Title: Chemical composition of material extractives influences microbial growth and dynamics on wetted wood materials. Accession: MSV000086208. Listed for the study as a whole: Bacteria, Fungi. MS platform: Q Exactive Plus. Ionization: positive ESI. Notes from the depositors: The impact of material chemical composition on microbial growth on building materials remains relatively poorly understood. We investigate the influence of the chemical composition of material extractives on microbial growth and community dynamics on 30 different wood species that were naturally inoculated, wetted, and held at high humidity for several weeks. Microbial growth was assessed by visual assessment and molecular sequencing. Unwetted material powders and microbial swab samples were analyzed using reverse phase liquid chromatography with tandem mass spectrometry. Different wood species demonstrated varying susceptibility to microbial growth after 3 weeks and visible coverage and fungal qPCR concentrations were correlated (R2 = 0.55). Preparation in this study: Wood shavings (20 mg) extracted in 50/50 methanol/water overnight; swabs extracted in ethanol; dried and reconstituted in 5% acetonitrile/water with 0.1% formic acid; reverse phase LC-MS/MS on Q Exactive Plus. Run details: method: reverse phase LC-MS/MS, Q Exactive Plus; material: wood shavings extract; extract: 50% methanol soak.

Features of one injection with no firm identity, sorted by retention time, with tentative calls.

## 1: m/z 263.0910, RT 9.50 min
79.915,2 137.060,6(C8H9O2+) 147.044,5(C9H7O2+) 156.033,3 159.044,3 159.080,3
161.060,2 165.038,7 172.052,2 177.038,2 183.057,3 187.039,2
189.055,2 192.062,15 193.017,4 199.074,2 200.047,3 201.067,6
203.034,6(C11H7O4+) 216.073,2 217.050,3 218.056,18 227.070,5(C14H11O3+) 231.028,2
233.080,100(C13H13O4+) 234.084,8 244.067,2 245.044,7
Annotation: Best ion formula, uncertain: C14H15O5+.

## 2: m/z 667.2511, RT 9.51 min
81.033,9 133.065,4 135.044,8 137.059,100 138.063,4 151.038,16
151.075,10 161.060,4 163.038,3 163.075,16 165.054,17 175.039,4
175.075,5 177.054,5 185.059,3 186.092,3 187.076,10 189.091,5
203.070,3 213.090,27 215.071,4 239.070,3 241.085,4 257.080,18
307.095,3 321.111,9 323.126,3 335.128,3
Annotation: Tentative formulas, best first: C39H39O10+ 0.11. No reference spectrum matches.

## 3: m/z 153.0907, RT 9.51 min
59.049,4 65.039,14(C5H5+) 67.054,6(C5H7+) 73.065,100(C4H9O+) 74.068,9 79.054,26(C6H7+)
81.070,17(C6H9+) 83.049,3 89.060,52 91.054,17(C7H7+) 93.033,23(C6H5O+) 93.070,16(C7H9+)
95.049,5(C6H7O+) 97.065,5(C6H9O+) 105.070,18(C8H9+) 107.049,3 107.085,53(C8H11+) 109.065,13(C7H9O+)
111.044,24(C6H7O2+) 111.081,5(C7H11O+) 117.070,3 117.091,19 125.060,36(C7H9O2+) 125.096,6(C8H13O+)
135.080,19(C9H11O+) 135.101,39 136.105,6 153.091,63(C9H13O2+ precursor)
Annotation: Ion C9H13O2+, likely [M+H]+ of C9H12O2; structure open.

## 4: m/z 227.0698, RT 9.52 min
57.070,10 71.085,3 95.049,3 109.101,3 143.086,20(C11H11+) 143.959,3
145.930,5 149.060,4 153.070,14(C12H9+) 155.085,13(C12H11+) 157.065,6(C11H9O+) 159.044,5(C10H7O2+)
163.940,12 165.070,11(C13H9+) 167.071,18 167.083,3 171.080,97(C12H11O+) 172.084,8
177.055,5(C10H9O3+) 181.051,3 181.064,18(C13H9O+) 183.080,18(C13H11O+) 185.060,9(C12H9O2+) 186.221,100
199.075,90(C13H11O2+) 200.078,4 209.060,5(C14H9O2+) 227.069,46(C14H11O3+ precursor)
Annotation: Ion C14H11O3+, likely [M+H]+ of C14H10O3; structure open.

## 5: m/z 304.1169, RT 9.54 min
69.070,11(C5H9+) 111.116,11 137.059,100(C8H9O2+) 138.063,12 147.044,2 149.059,2
151.039,4(C8H7O3+) 163.039,4(C9H7O3+) 181.065,4(C13H9O+) 183.080,7(C13H11O+) 187.039,1 199.075,4
209.059,39(C14H9O2+) 210.064,4 211.074,2 217.049,4(C12H9O4+) 225.092,4(C15H13O2+) 227.070,5(C14H11O3+)
229.050,1 229.085,1 233.045,4 237.054,11(C15H9O3+) 241.086,2 243.102,1
254.082,4 255.065,4 269.081,2 286.219,8
Annotation: Best ion formula, uncertain: C16H18NO5+. Another ion of the same compound would help confirm this.

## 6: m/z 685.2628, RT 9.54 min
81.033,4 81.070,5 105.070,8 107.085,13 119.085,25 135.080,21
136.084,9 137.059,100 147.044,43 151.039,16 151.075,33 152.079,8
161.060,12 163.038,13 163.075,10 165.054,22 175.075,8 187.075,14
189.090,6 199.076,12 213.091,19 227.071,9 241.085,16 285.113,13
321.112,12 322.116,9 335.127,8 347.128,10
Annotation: Low-mass fragments fit 119.085 C9H11+, 105.070 C8H9+. Tentative formulas, best first: C39H41O11+ 0.14. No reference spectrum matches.

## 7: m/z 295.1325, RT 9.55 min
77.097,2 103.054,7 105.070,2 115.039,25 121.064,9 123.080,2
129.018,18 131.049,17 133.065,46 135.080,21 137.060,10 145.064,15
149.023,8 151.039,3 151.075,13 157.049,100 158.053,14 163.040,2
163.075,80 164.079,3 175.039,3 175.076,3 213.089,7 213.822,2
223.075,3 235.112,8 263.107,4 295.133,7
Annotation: Low-mass fragments fit 115.039 C5H7O3+, 103.054 C8H7+. Tentative formulas, best first: C11H23N2O5S+ 0.09. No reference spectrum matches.

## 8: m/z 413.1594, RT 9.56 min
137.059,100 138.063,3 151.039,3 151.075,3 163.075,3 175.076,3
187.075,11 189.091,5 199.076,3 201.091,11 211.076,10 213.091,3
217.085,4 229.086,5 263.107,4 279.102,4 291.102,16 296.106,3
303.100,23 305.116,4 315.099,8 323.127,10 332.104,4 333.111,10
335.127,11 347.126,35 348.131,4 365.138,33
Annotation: Tentative formulas, best first: C23H25O7+ 0.55. Under C23H25O7+: assigned ions: 365.138 C22H21O5+, 347.126 C22H19O4+, 335.127 C21H19O4+, 333.111 C21H17O4+, 323.127 C20H19O4+, 315.099 C21H15O3+, 303.100 C20H15O3+, 291.102 C19H15O3+, 263.107 C18H15O2+, 229.086 C14H13O3+, 217.085 C13H13O3+, 211.076 C14H11O2+, 201.091 C13H13O2+, 189.091 C12H13O2+, 187.075 C12H11O2+, 137.059 C8H9O2+. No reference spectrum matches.

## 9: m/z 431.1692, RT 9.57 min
98.984,2 137.060,100(C8H9O2+) 138.063,3 161.059,2 187.076,6(C12H11O2+) 197.061,2
199.075,21(C13H11O2+) 211.076,11(C14H11O2+) 213.090,2 229.086,19(C14H13O3+) 231.081,3 241.086,8(C15H13O3+)
263.107,10(C18H15O2+) 291.101,25 303.101,25(C20H15O3+) 305.118,6(C20H17O3+) 315.100,6(C21H15O3+) 321.111,3
322.118,3 323.127,7(C20H19O4+) 332.104,7 333.110,13(C21H17O4+) 335.127,26(C21H19O4+) 336.132,3
347.127,44(C22H19O4+) 348.129,3 365.137,49(C22H21O5+) 366.143,2
Annotation: Best ion formula, uncertain: C23H27O8+. Another ion of the same compound would help confirm this.

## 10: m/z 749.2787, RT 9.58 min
131.049,24(C9H7O+) 135.044,100(C8H7O2+) 137.060,46(C8H9O2+) 151.039,7(C8H7O3+) 157.065,4(C11H9O+) 163.075,6(C10H11O2+)
175.075,33(C11H11O2+) 185.059,6(C12H9O2+) 187.075,70(C12H11O2+) 188.078,4 189.091,40(C12H13O2+) 199.075,7(C13H11O2+)
217.085,44(C13H13O3+) 247.075,5(C17H11O2+) 259.075,5(C18H11O2+) 261.091,9(C18H13O2+) 263.106,9(C18H15O2+) 269.080,6(C16H13O4+)
277.085,6(C18H13O3+) 279.101,12(C18H15O3+) 289.085,21(C19H13O3+) 291.101,27(C19H15O3+) 309.111,43(C19H17O4+) 310.114,5
321.111,63(C20H17O4+) 322.115,8 339.122,37(C20H19O5+) 340.124,5
Annotation: Best ion formula, uncertain: C40H45O14+.

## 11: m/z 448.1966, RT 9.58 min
131.049,6(C9H7O+) 137.060,100(C8H9O2+) 147.044,5(C9H7O2+) 151.076,10(C9H11O2+) 163.075,8(C10H11O2+) 175.075,12(C11H11O2+)
186.221,3 187.075,47(C12H11O2+) 189.091,20(C12H13O2+) 201.091,22(C13H13O2+) 217.086,23(C13H13O3+) 247.075,5
263.108,6 271.097,6(C16H15O4+) 279.101,9 291.101,23 293.118,3 296.105,5
308.103,2 309.112,8 310.117,3 311.128,18(C19H19O4+) 321.113,2 323.127,39(C20H19O4+)
323.163,2 324.131,3 325.143,7(C20H21O4+) 341.137,14(C20H21O5+)
Annotation: Ion C23H30NO8+, likely [M+NH4]+ of C23H26O8; structure open.

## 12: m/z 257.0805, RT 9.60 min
105.033,1 119.085,3 133.028,2 157.101,1 159.044,2 167.085,4(C13H11+)
171.044,5(C11H7O2+) 171.080,6(C12H11O+) 173.023,17 183.080,4(C13H11O+) 185.096,3 187.039,8(C11H7O3+)
187.075,1 191.034,3 195.080,6(C14H11O+) 199.039,4 201.018,95 202.021,5
211.075,13(C14H11O2+) 213.090,5(C14H13O2+) 215.034,5(C12H7O4+) 219.028,100 220.032,5 221.060,3
229.087,3 233.043,3 239.069,8(C15H11O3+) 257.080,20(C15H13O4+ precursor)
Annotation: Ion C15H13O4+, likely [M+H]+ of C15H12O4; structure open.

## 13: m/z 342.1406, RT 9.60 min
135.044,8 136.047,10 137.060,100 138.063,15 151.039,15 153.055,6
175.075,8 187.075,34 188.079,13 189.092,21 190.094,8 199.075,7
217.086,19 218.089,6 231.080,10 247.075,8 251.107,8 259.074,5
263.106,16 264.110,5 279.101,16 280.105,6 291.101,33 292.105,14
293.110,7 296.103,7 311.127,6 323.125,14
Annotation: Best ion formula, uncertain: C20H21O5+. What was isolated is the M+1 isotope of that ion.

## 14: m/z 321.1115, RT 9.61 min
79.054,7(C6H7+) 81.070,8(C6H9+) 95.049,4(C6H7O+) 95.085,5 105.070,35(C8H9+) 107.085,13(C8H11+)
113.060,9(C6H9O2+) 135.080,18(C9H11O+) 151.039,22(C8H7O3+) 169.049,5(C8H9O4+) 175.039,6(C10H7O3+) 186.222,6
203.086,5(C16H11+) 209.060,18(C14H9O2+) 217.049,6(C12H9O4+) 229.086,5(C14H13O3+) 231.080,15(C17H11O+) 237.055,6(C15H9O3+)
254.081,9 255.064,4(C15H11O4+) 259.075,8(C18H11O2+) 261.091,20(C18H13O2+) 263.107,18(C18H15O2+) 289.086,31(C19H13O3+)
290.093,7 291.101,22(C19H15O3+) 306.088,21 321.111,100(C20H17O4+ precursor)
Annotation: Best ion formula, uncertain: C20H17O4+.

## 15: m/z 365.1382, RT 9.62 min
89.060,6 100.966,5 110.060,12 131.049,7(C9H7O+) 133.064,8(C9H9O+) 137.059,100(C8H9O2+)
138.063,36 138.072,5 149.024,6(C8H5O3+) 149.059,7(C9H9O2+) 151.039,8(C8H7O3+) 153.151,5
161.060,10(C10H9O2+) 163.074,9(C10H11O2+) 164.078,11 165.053,8(C9H9O3+) 167.070,10(C9H11O3+) 187.076,10(C12H11O2+)
213.091,24(C14H13O2+) 225.090,7(C15H13O2+) 227.069,8(C14H11O3+) 229.085,13(C14H13O3+) 233.269,6 315.099,13(C21H15O3+)
332.102,12 335.127,10(C21H19O4+) 347.126,42(C22H19O4+)
Annotation: Best ion formula, uncertain: C22H21O5+.

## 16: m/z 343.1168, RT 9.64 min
75.026,10 105.033,8(C7H5O+) 137.060,61(C8H9O2+) 138.063,34 151.039,37(C8H7O3+) 153.054,100(C8H9O3+)
154.058,6 163.076,11(C10H11O2+) 175.074,7(C11H11O2+) 187.075,12(C12H11O2+) 188.079,16 190.095,9
218.089,7 232.083,4 252.110,8 264.110,10 265.085,26(C17H13O3+) 280.106,11
292.105,19 293.081,31(C18H13O4+) 293.110,7 294.085,4 297.110,18(C18H17O4+) 312.131,7
313.107,8(C18H17O5+) 324.131,11 325.104,14(C19H17O5+) 343.116,8(C19H19O6+ precursor)
Annotation: Best ion formula, uncertain: C19H19O6+.

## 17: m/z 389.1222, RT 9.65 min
68.997,15(C3HO2+) 119.049,3 123.044,10(C7H7O2+) 131.049,3 137.060,37(C8H9O2+) 143.049,3
145.065,7(C10H9O+) 147.044,13(C9H7O2+) 149.023,45(C8H5O3+) 149.060,4 151.039,10(C8H7O3+) 161.060,3
163.076,3 167.071,3 173.059,4(C11H9O2+) 175.075,3 177.054,21(C10H9O3+) 177.091,3
181.050,3 187.038,3 191.034,100(C10H7O4+) 191.070,3 192.037,4 205.086,3
217.050,3 277.084,5(C18H13O3+) 291.064,5(C18H11O4+) 311.091,7(C18H15O5+)
Annotation: Ion C20H21O8+, likely [M+H]+ of C20H20O8; structure open.

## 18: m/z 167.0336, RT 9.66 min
59.049,10 65.039,14(C5H5+) 73.065,33 79.054,10(C6H7+) 84.960,26 89.059,7
93.033,19(C6H5O+) 93.070,2 107.049,3 107.085,3 109.065,3 111.021,10
111.044,18(C6H7O2+) 121.101,6 123.044,15(C7H7O2+) 125.059,3 125.964,2 126.972,2
135.044,4 139.075,3 142.967,2 149.023,100(C8H5O3+) 149.060,6 149.096,2
149.132,2 150.027,7 151.096,3 167.034,14(C8H7O4+ precursor)
Annotation: Ion C8H7O4+, likely [M+H]+ of C8H6O4; structure open.
Possible structures for C8H6O4 [M+H]+ (probability): 4H-furo[3,2-c]pyran-3-carboxylic acid, O=C(O)c1coc2c1COC=C2, p=0.06; O=C(O)c1cc(O)c2c(c1O)C2, p=0.04; something else, p=0.90

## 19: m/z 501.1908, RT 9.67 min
66.948,3 119.851,4 137.059,100(C8H9O2+) 151.039,6(C8H7O3+) 151.075,7(C9H11O2+) 161.059,5(C10H9O2+)
177.054,27(C10H9O3+) 187.075,7(C12H11O2+) 189.091,6(C12H13O2+) 265.087,4(C17H13O3+) 347.127,23 359.130,5
454.687,4 477.923,5
Annotation: Best ion formula, uncertain: C25H34KO8+. Another ion of the same compound would help confirm this.
